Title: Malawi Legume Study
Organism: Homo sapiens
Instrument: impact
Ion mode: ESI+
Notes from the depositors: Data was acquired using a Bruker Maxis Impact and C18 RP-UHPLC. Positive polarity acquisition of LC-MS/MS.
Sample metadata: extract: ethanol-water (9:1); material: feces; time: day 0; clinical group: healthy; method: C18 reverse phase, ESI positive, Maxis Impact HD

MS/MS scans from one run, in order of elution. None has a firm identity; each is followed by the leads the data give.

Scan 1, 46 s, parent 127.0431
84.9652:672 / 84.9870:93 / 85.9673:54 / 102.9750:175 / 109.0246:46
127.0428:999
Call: Reads as inorganic or metal-containing ion. Confidence 0.80.

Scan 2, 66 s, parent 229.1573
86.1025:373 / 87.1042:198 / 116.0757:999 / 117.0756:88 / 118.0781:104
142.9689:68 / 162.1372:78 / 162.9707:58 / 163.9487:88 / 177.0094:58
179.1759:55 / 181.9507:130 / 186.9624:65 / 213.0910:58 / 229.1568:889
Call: Tentative composition C11H21N2O3+. This scan alone may not settle the call. Much of the strong signal is not assigned to this ion.

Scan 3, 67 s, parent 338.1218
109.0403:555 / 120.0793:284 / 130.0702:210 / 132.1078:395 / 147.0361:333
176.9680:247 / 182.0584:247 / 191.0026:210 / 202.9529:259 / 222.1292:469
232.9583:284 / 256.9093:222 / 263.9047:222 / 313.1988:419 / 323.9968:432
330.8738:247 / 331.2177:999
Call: Tentative composition C16H20NO7+. This scan alone may not settle the call.

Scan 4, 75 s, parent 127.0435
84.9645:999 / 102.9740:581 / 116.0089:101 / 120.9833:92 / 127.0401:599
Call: Reads as inorganic or metal-containing ion. Confidence 0.80.

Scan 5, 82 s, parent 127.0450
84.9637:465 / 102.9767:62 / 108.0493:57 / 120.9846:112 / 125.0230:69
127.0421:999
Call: Reads as inorganic or metal-containing ion. This scan alone may not settle the call. Confidence 0.73.

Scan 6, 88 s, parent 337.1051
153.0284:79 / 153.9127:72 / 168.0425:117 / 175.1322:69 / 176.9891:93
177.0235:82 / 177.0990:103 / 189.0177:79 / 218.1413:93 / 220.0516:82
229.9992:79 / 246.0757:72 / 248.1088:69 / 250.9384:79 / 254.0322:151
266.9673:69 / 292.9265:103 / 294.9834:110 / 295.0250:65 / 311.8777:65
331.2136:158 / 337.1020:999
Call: Tentative composition C18H18NaO5+. This ion alone may not settle the call.

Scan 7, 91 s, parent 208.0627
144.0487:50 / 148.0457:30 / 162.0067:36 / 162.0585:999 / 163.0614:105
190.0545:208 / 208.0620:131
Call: Tentative composition C10H10NO4+. This scan alone may not settle the call.

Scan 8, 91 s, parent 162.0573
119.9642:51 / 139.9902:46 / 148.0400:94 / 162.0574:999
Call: Tentative composition C6H12NO2S+. This scan alone may not settle the call.

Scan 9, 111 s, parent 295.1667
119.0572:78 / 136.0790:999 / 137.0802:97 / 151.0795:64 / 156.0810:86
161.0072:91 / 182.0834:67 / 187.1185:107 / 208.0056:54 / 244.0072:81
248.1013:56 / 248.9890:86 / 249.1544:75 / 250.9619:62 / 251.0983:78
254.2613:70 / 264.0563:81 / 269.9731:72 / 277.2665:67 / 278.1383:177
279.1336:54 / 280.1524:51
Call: Tentative composition C15H23N2O4+. Much of the strong signal is not assigned to this ion.

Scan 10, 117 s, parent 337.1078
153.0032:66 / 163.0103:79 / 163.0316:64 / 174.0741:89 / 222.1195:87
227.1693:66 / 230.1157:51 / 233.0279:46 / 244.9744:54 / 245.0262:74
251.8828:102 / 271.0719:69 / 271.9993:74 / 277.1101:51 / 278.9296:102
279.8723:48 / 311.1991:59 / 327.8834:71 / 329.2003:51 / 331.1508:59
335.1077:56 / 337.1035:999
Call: Tentative composition C18H18NaO5+. This ion alone may not settle the call.

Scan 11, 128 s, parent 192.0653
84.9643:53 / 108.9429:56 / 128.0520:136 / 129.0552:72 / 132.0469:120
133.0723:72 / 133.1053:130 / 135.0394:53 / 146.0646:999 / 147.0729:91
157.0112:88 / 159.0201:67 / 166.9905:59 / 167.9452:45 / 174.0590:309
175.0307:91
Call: Ion formula C10H10NO3+; adduct and structure open. This scan alone may not settle the call. Much of the strong signal is not assigned to this ion.

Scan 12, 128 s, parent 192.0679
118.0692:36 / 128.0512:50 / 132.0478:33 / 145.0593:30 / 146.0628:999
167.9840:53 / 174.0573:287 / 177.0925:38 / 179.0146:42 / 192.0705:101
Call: Tentative composition C10H10NO3+. This scan alone may not settle the call.

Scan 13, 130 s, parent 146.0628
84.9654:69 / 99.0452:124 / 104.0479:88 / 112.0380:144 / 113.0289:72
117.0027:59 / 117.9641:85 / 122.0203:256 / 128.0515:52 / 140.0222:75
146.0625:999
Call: Tentative composition C6H12NOS+. This scan alone may not settle the call.

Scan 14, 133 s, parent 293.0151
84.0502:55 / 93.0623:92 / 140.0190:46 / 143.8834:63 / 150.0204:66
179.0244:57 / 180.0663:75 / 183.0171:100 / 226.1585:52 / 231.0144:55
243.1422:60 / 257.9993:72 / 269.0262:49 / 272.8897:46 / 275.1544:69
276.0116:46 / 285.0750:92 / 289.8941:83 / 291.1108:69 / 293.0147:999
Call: Tentative composition C9H10N4NaO2S2+. This scan alone may not settle the call.

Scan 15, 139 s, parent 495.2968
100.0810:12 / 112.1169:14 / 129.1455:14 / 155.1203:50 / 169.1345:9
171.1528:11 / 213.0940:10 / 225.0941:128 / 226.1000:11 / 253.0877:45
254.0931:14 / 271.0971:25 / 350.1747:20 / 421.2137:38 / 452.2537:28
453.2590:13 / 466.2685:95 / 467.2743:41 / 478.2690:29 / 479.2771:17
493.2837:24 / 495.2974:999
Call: Likely formula C28H38N4O4 ([M+H]+, ion C28H39N4O4+). Confidence 0.96.
Possible structures for C28H38N4O4 [M+H]+ (probability): O=C1CC2NCCCNCCCCN(CCCN1)C(=O)CCc1ccc(O)c(c1)Oc1ccc2cc1 (in silico), p=0.08; O=C1CC2NCCCNCCCCN(CCCN1)C(=O)C(Cc1ccc(O)cc1)c1cc2ccc1O (in silico), p=0.03; none of these, p=0.89
Peaks: m/z 169.1345 C9H17N2O+; m/z 253.0877 C16H13O3+; m/z 350.1747 C22H24NO3+ (C6H15N3O lost); m/z 421.2137 C25H29N2O4+ (C3H10N2 lost); m/z 452.2537 C26H34N3O4+ (C2H5N lost); m/z 466.2685 C27H36N3O4+ (CH3N lost); m/z 478.2690 C28H36N3O4+ (NH3 lost); m/z 495.2974 C28H39N4O4+ precursor

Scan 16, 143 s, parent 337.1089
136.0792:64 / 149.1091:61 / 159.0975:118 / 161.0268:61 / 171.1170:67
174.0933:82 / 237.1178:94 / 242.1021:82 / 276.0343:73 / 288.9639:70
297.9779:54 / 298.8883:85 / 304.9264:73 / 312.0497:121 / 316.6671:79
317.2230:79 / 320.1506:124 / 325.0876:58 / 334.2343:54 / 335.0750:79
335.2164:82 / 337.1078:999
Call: Tentative composition C18H18NaO5+. This ion alone may not settle the call.

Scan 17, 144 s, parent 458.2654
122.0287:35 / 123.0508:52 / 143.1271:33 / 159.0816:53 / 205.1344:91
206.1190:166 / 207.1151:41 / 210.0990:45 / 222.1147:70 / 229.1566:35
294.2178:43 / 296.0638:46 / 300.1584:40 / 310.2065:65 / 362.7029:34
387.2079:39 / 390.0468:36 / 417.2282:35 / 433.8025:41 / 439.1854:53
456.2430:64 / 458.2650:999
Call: Likely formula C25H35N3O5 ([M+H]+, ion C25H36N3O5+). Likely class: Phenols. This scan alone may not settle the call. Confidence 0.91.
Possible structures for C25H35N3O5 [M+H]+ (probability): O=C(CCc1ccc(O)c(O)c1)NCCCCNCCCNC(=O)CCc1cccc(O)c1 (in silico), p=0.14; O=C(CCc1ccc(O)c(O)c1)NCCCCNCCCNC(=O)CCc1ccc(O)cc1 (in silico), p=0.03; none of these, p=0.83
Peaks: m/z 159.0816 C11H11O+; m/z 205.1344 C12H17N2O+; m/z 206.1190 C12H16NO2+; m/z 207.1151 C16H15+; m/z 294.2178 C16H28N3O2+ (C9H8O3 lost); m/z 387.2079 C25H27N2O2+ (H9NO3 lost); m/z 458.2650 C25H36N3O5+ precursor

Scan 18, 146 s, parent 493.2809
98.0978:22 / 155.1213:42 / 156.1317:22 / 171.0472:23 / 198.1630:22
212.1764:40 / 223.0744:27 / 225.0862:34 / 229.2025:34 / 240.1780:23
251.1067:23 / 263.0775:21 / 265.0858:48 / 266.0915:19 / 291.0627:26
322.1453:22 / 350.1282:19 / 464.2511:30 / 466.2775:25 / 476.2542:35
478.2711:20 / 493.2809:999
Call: Ion formula C28H37N4O4+; adduct and structure open. This scan alone may not settle the call. Confidence 0.96.
Peaks: m/z 98.0978 C6H12N+; m/z 212.1764 C11H22N3O+; m/z 223.0744 C15H11O2+; m/z 225.0862 C10H13N2O4+; m/z 229.2025 C11H25N4O+; m/z 251.1067 C17H15O2+; m/z 263.0775 C11H11N4O4+; m/z 265.0858 C17H13O3+; m/z 291.0627 C18H11O4+; m/z 322.1453 C20H20NO3+ (C8H17N3O lost); m/z 464.2511 C27H34N3O4+ (CH3N lost); m/z 476.2542 C28H34N3O4+ (NH3 lost); m/z 493.2809 C28H37N4O4+ precursor

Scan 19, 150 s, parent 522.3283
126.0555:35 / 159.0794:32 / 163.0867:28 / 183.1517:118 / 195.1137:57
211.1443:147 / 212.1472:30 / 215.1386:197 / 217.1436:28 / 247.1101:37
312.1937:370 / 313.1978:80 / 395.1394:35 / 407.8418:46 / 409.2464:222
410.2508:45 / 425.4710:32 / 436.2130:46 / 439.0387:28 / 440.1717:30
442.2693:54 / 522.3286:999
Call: Likely formula C26H43N5O6 ([M+H]+, ion C26H44N5O6+). This scan alone may not settle the call. Confidence 0.92.
Possible structures for C26H43N5O6 [M+H]+ (probability): CCC(C)C(N)C(=O)N1CCCC1C(=O)N1CCCC1C(=O)N1CCCC1C(=O)NC(C(=O)O)C(C)C (in silico), p=0.08; CC(C)CC(N)C(=O)N1CCCC1C(=O)N1CCCC1C(=O)N1CCCC1C(=O)NC(C(=O)O)C(C)C (in silico), p=0.07; none of these, p=0.85
Peaks: m/z 126.0555 C6H8NO2+; m/z 163.0867 C9H11N2O+; m/z 195.1137 C10H15N2O2+; m/z 211.1443 C11H19N2O2+; m/z 215.1386 C10H19N2O3+; m/z 522.3286 C26H44N5O6+ precursor

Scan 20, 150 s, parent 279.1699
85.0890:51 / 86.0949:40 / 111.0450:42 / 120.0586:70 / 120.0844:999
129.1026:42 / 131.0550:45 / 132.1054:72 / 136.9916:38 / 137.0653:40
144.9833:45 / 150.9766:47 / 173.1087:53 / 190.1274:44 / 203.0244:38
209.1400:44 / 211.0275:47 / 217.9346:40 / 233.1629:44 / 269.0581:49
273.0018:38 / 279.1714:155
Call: Ion formula C15H23N2O3+; adduct and structure open. This scan alone may not settle the call. Much of the strong signal is not assigned to this ion.

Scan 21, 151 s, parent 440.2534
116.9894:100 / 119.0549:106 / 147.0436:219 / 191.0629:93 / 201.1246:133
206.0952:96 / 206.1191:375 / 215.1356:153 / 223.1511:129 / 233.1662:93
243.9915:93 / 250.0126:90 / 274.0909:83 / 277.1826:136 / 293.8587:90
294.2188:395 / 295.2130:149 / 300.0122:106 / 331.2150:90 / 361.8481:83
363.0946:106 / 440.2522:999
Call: Tentative composition C25H34N3O4+. Confidence 0.54.
Possible structures for C25H33N3O4 [M+H]+ (probability): O=C(C=Cc1ccc(O)cc1)NCCCCNCCCNC(=O)CCc1ccc(O)cc1 (in silico), p=0.12; none of these, p=0.88
Peaks: m/z 147.0436 C9H7O2+; m/z 201.1246 C9H17N2O3+; m/z 206.0952 C15H12N+; m/z 206.1191 C12H16NO2+; m/z 233.1662 C14H21N2O+; m/z 294.2188 C16H28N3O2+ (C9H6O2 lost); m/z 331.2150 C23H27N2+ (C2H7NO4 lost); m/z 440.2522 C25H34N3O4+ precursor

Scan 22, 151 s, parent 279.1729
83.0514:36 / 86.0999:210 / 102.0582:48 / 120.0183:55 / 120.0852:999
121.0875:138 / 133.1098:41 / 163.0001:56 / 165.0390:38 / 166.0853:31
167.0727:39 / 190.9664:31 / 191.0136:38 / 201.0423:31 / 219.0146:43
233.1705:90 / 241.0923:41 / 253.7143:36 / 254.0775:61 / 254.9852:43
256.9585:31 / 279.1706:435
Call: Ion formula C15H23N2O3+; adduct and structure open. This scan alone may not settle the call. Much of the strong signal is not assigned to this ion.
